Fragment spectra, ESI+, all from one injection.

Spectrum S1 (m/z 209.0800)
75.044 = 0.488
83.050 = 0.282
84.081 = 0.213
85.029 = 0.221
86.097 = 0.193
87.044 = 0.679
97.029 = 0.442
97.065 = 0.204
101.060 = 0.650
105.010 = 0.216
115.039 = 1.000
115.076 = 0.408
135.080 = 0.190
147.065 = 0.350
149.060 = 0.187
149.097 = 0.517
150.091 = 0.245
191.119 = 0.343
Losses from the precursor: C2H4O2 to 149.060, C2H2O3 to 135.080. Low-mass fragments fit 149.097 C10H13O+, 115.076 C6H11O2+, 115.039 C5H7O3+, 101.060 C5H9O2+, 97.065 C6H9O+, 97.029 C5H5O2+, 87.044 C4H7O2+, 85.029 C4H5O2+, 83.050 C5H7O+, 75.044 C3H7O2+. RT = 39 s

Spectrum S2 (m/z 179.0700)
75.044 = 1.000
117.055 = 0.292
Low-mass fragments fit 117.055 C5H9O3+, 75.044 C3H7O2+. Tentative formulas, best first: C10H11O3+ (87% of fragment height). RT = 52 s

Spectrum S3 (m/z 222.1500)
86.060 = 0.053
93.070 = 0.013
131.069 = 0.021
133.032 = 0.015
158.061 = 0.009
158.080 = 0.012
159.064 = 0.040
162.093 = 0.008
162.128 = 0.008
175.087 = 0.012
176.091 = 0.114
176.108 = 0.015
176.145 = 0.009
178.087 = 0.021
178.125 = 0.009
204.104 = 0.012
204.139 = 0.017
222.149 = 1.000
Tentative composition C13H20NO2+. RT = 103 s

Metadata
Source given for the study: environmental samples
Acquired on: Q Exactive
Study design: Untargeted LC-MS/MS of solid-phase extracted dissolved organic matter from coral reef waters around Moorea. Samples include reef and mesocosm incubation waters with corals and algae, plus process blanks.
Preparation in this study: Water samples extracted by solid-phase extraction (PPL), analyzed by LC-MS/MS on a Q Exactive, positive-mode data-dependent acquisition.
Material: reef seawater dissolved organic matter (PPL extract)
Setting: coral reef, Moorea
Extract: solid-phase extraction (PPL)
Data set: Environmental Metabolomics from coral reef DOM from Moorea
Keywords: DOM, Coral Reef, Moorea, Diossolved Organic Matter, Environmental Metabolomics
